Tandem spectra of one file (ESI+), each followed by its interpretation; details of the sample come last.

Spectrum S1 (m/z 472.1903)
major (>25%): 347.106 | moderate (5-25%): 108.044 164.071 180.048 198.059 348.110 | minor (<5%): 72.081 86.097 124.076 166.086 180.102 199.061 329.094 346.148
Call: By mass alone: 108.044 C6H6NO+. Candidate ion formulas, none certain: C24H30N3O5S+, score 0.34. Elutes at 4.0 min.

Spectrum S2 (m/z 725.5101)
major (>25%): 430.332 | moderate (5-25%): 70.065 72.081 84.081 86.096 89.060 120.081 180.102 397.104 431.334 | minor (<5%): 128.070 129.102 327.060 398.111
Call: By mass alone: 120.081 C8H10N+, 89.060 C4H9O2+, 86.096 C5H12N+, 84.081 C5H10N+, 72.081 C4H10N+, 70.065 C4H8N+. Often a marker: 86.096 (leucine or isoleucine immonium); isomers are possible. Elutes at 4.0 min.

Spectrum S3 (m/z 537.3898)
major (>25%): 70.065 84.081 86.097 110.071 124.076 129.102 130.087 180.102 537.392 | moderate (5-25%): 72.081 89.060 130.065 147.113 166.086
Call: Tentative composition C30H53N2O6+. Elutes at 4.1 min.
Peaks: 537.392 C30H53N2O6+ (precursor); 180.102 C10H14NO2+; 166.086 C9H12NO2+; 147.113 C6H15N2O2+; 130.087 C6H12NO2+; 130.065 C9H8N+; 129.102 C6H13N2O+; 124.076 C7H10NO+; 86.097 C5H12N+; 84.081 C5H10N+; 72.081 C4H10N+; 70.065 C4H8N+

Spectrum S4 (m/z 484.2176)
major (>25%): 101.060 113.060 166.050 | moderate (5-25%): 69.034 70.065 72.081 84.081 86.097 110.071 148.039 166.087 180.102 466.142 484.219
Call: Candidate ion formulas, none certain: C23H34NO10+, score 0.75. Assuming C23H34NO10+: fragment formulas: 180.102 C10H14NO2+, 166.087 C9H12NO2+, 166.050 C8H8NO3+, 113.060 C6H9O2+, 101.060 C5H9O2+, 69.034 C4H5O+. Elutes at 4.1 min.

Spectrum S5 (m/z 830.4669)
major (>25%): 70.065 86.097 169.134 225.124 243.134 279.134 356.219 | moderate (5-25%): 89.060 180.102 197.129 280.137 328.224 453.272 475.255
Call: C41H64N7O11+; most likely C41H63N7O11 as [M+H]+. No structure assigned. Elutes at 4.0 min.
Peaks: 279.134 C14H19N2O4+; 225.124 C11H17N2O3+; 197.129 C10H17N2O2+; 180.102 C10H14NO2+; 169.134 C9H17N2O+; 86.097 C5H12N+; 70.065 C4H8N+

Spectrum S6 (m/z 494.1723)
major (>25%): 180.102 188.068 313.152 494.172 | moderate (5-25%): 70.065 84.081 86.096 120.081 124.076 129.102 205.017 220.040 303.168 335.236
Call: Tentative composition C24H27F3N3O3S+. Elutes at 4.0 min.
Peaks: 494.172 C24H27F3N3O3S+ (precursor); 303.168 C15H22F3N2O+ (C9H5NO2S lost); 188.068 C9H9F3N+; 180.102 C10H14NO2+; 129.102 C6H13N2O+; 124.076 C7H10NO+; 120.081 C8H10N+; 86.096 C5H12N+; 84.081 C5H10N+; 70.065 C4H8N+

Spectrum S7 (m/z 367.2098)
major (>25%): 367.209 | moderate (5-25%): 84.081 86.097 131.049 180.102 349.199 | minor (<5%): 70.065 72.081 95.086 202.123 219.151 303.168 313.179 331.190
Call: Precursor loses H2O to 349.199, 2 H2O to 331.190, 3 H2O to 313.179. By mass alone: 95.086 C7H11+, 86.097 C5H12N+, 84.081 C5H10N+, 72.081 C4H10N+, 70.065 C4H8N+. Often a marker: 86.097 (leucine or isoleucine immonium), 84.081 (lysine or pipecolate immonium), 70.065 (proline immonium); isomers are possible. Elutes at 4.1 min.

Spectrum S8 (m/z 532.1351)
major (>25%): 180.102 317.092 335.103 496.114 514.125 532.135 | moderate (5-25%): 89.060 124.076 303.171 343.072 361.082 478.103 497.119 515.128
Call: Precursor loses H2O to 514.125, 2 H2O to 496.114. By mass alone: 124.076 C7H10NO+, 89.060 C4H9O2+. Candidate ion formulas, none certain: C27H22N3O9+, score 0.46. Elutes at 4.1 min.

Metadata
Species: Homo sapiens
Instrument: Q Exactive
Preparation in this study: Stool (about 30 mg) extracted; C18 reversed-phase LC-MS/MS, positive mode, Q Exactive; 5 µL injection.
This injection: clinical group: inflammatory bowel disease; method: C18 reversed-phase, positive mode, Q Exactive; material: feces
Data set: SEED - Hyperbaric
MassIVE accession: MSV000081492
